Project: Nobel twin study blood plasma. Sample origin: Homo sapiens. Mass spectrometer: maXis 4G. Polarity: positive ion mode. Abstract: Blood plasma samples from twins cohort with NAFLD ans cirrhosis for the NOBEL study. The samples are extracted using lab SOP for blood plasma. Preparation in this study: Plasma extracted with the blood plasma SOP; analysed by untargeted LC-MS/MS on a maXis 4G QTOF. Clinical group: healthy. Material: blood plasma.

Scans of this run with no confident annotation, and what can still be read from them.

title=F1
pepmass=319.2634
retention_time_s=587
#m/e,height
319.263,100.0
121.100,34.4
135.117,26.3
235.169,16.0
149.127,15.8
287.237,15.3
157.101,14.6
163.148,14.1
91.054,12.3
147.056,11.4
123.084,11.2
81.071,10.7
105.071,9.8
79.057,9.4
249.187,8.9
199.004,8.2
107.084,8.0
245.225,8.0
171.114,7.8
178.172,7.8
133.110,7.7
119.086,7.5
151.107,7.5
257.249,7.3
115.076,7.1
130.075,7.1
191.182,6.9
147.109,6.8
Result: Ion formula C21H35O2+; adduct and structure open.

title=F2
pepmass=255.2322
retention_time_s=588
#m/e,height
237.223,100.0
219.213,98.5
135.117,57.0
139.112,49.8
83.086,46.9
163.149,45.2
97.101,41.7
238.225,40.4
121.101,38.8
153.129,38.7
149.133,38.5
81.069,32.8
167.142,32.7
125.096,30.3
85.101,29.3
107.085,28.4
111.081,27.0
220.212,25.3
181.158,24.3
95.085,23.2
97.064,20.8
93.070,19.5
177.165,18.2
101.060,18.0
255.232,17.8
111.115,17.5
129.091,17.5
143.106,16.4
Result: Ion formula C16H31O2+; adduct and structure open.
Peak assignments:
81.069 C6H9+
83.086 C6H11+
85.101 C6H13+
93.070 C7H9+
95.085 C7H11+
97.101 C7H13+
101.060 C5H9O2+
107.085 C8H11+
111.081 C7H11O+
121.101 C9H13+
125.096 C8H13O+
129.091 C7H13O2+
135.117 C10H15+
139.112 C9H15O+
143.106 C8H15O2+
167.142 C11H19O+ loss of C5H12O
181.158 C12H21O+ loss of C4H10O
255.232 C16H31O2+ precursor

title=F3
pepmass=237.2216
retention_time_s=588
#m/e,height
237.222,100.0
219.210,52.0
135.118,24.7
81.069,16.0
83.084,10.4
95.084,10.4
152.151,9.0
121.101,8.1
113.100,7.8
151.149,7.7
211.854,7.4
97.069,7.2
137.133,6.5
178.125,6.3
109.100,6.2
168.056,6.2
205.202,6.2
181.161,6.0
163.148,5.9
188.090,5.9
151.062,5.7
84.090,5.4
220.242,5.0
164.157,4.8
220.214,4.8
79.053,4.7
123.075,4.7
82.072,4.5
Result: Ion formula C16H29O+; adduct and structure open.

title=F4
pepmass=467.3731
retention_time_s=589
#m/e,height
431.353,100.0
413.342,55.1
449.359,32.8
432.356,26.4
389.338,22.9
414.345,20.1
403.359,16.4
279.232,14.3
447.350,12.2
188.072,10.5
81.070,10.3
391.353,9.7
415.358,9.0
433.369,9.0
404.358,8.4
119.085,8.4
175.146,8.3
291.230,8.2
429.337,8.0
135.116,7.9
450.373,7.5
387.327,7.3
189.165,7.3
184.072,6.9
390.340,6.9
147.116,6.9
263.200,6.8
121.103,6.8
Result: Tentative composition C28H51O5+.
Peak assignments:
81.070 C6H9+
119.085 C9H11+
135.116 C10H15+
147.116 C11H15+
263.200 C17H27O2+
279.232 C18H31O2+
387.327 C26H43O2+ loss of C2H8O3
413.342 C28H45O2+ loss of 3 H2O
431.353 C28H47O3+ loss of 2 H2O

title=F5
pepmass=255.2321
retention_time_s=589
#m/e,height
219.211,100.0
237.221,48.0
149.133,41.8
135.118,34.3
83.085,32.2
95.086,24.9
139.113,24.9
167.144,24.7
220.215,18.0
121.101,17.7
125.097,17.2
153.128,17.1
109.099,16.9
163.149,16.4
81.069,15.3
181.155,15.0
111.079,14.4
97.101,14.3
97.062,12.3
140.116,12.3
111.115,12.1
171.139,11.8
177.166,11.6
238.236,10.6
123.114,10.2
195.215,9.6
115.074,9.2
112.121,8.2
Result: Ion formula C16H31O2+; adduct and structure open. A better scan would help confirm this.
Peak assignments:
83.085 C6H11+
95.086 C7H11+
97.101 C7H13+
121.101 C9H13+
125.097 C8H13O+
135.118 C10H15+
139.113 C9H15O+
153.128 C10H17O+
167.144 C11H19O+ loss of C5H12O
171.139 C10H19O2+ loss of C6H12
219.211 C16H27+ loss of 2 H2O
237.221 C16H29O+ loss of H2O

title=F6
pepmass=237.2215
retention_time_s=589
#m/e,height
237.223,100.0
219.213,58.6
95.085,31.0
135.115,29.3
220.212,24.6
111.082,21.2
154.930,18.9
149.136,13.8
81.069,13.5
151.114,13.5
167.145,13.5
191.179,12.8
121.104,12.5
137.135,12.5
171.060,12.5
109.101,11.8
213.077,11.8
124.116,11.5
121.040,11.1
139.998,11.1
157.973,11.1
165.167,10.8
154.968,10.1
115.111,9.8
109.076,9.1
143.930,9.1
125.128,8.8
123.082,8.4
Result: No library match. No formula scored well. Precursor loses C2H6O to 191.179. Small ions: 109.101 C8H13+, 95.085 C7H11+.

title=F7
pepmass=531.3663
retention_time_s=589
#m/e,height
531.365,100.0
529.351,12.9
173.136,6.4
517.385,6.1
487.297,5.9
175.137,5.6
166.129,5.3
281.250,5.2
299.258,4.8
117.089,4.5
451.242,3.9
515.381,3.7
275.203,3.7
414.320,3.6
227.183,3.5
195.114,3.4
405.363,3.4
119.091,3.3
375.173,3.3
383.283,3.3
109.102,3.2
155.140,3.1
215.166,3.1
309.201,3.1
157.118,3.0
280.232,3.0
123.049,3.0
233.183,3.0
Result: Tentative composition C30H52NaO6+. A better scan would help confirm this.

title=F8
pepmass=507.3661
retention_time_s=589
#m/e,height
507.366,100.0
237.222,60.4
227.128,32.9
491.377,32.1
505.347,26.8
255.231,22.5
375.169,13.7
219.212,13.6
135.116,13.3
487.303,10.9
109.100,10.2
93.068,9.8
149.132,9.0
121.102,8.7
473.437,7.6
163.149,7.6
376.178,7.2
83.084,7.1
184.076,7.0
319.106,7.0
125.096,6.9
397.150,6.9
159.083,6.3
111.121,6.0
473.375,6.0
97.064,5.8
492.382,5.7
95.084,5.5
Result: Tentative composition C30H51O6+. A better scan would help confirm this.

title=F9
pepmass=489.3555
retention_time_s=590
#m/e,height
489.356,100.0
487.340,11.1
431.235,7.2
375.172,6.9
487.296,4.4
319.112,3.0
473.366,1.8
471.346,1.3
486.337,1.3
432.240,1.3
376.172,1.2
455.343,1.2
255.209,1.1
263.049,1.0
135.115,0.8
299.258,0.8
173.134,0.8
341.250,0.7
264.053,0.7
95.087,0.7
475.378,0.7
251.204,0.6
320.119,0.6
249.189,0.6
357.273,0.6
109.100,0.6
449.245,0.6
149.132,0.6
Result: Tentative composition C28H50NaO5+. A better scan would help confirm this.

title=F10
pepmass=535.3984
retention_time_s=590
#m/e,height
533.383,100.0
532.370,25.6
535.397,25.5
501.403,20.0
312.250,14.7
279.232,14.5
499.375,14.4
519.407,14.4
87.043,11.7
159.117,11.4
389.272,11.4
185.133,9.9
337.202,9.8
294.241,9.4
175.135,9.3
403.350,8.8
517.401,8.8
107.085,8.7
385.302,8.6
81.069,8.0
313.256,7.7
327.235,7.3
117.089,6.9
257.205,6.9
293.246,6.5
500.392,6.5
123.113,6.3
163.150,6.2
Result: Tentative composition C32H55O6+.

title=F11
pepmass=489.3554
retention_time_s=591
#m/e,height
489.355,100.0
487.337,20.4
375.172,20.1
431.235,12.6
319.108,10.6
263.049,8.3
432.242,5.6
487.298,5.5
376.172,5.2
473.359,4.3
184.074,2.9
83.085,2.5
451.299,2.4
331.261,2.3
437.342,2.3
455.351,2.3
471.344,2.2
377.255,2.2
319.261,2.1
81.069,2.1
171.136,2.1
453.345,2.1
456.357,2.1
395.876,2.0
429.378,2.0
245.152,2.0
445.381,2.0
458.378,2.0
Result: Tentative composition C28H50NaO5+. A better scan would help confirm this.

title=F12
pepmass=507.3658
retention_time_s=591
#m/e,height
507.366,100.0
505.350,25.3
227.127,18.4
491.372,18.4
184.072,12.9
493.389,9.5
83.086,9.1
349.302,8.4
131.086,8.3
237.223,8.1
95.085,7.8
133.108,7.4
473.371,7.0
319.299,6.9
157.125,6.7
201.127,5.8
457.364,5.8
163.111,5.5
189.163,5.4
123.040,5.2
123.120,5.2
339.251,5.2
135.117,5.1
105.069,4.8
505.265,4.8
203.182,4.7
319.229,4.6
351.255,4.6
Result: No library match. No formula scored well. Small ions: 131.086 C10H11+, 95.085 C7H11+.

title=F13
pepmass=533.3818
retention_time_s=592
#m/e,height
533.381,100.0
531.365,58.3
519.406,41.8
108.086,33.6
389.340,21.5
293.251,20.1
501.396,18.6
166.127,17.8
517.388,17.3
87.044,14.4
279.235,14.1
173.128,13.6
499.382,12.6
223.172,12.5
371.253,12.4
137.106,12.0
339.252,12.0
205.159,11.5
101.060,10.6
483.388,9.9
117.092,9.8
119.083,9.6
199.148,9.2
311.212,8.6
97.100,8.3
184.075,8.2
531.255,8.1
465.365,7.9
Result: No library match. No formula scored well. Small ions: 173.128 C8H17N2O2+, 101.060 C5H9O2+, 87.044 C4H7O2+.

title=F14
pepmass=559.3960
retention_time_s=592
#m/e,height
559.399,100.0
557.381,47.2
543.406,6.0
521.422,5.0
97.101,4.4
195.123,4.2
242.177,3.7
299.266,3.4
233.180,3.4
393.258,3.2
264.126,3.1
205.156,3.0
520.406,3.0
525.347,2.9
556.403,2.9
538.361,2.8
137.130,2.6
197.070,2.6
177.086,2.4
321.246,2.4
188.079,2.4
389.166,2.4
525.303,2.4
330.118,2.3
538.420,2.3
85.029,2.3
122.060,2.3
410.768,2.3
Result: Tentative composition C32H56NaO6+. This ion alone may not settle the call.

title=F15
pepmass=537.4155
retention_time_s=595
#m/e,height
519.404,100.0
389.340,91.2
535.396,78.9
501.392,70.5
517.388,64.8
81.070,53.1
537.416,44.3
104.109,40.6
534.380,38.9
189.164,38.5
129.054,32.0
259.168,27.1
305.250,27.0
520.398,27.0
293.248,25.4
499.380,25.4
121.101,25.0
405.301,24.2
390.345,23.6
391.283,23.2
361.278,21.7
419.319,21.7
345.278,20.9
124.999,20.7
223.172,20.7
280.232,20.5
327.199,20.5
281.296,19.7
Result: Tentative composition C32H57O6+.

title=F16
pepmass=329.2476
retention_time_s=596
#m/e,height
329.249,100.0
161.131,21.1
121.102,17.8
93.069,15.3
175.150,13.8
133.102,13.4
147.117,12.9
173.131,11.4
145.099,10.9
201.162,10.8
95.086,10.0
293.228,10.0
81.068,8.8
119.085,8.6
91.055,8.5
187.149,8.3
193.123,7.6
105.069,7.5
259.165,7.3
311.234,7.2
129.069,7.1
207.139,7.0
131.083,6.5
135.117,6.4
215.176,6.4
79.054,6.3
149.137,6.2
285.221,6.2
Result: Ion formula C22H33O2+; adduct and structure open.

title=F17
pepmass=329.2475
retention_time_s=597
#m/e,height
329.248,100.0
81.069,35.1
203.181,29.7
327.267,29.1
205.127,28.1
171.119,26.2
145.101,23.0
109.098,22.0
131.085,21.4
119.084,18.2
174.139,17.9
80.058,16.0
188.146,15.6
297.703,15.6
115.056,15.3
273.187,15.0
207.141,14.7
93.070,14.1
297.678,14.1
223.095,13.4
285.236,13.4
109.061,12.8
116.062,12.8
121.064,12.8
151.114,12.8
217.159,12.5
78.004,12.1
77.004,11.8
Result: Ion formula C22H33O2+; adduct and structure open. Much of the strong signal is not assigned to this ion.

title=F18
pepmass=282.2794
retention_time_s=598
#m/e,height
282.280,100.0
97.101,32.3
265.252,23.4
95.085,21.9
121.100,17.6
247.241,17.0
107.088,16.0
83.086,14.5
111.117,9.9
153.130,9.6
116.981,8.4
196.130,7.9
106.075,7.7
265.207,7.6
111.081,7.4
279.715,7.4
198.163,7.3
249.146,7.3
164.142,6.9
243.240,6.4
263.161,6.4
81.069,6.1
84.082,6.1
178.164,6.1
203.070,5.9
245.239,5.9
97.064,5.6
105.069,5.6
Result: Probably FA 18:1 amide, C18H35NO, as [M+H]+.

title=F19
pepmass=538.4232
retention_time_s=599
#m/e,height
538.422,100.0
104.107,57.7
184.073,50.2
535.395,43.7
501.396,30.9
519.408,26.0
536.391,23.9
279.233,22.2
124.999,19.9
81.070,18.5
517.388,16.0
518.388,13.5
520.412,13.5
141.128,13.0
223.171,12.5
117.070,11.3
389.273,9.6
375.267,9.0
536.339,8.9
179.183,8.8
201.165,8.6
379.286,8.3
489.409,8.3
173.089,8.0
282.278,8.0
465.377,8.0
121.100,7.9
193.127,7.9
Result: Likely formula C28H60NO6P ([M+H]+, ion C28H61NO6P+).
